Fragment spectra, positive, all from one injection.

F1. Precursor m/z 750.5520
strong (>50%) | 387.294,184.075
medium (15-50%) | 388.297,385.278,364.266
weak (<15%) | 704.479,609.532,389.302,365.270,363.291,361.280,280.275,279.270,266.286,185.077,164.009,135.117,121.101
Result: By mass alone: 135.117 C10H15+, 121.101 C9H13+. Ranked ion formulas (unconfirmed): C43H76NO9+ (85% of fragment height). RT 12.3 min.

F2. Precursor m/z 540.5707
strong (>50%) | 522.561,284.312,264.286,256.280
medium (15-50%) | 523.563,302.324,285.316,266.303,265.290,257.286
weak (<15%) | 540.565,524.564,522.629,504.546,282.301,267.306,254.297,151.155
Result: Tentative composition C35H74NO2+. Much of the strong signal is not assigned to this ion. RT 12.9 min.

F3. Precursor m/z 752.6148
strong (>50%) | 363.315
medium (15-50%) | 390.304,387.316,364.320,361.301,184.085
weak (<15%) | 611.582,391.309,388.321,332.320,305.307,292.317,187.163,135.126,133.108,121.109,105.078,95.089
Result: Ranked ion formulas (unconfirmed): C41H87NO8P+ (81% of fragment height). RT 12.8 min.

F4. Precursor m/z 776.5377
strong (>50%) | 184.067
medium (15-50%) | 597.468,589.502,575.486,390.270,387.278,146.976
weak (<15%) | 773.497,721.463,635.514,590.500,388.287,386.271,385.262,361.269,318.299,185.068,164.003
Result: Tentative composition C41H79NO10P+. RT 12.5 min.

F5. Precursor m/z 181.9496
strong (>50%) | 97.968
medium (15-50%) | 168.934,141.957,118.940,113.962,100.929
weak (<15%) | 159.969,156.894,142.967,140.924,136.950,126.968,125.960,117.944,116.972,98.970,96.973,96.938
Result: Likely inorganic or metal-containing ion. RT 16.7 min.

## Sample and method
Organism: Homo sapiens
MS platform: maXis
Material: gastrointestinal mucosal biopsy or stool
Method: organic extract, maXis
Dataset: Human dataset
MassIVE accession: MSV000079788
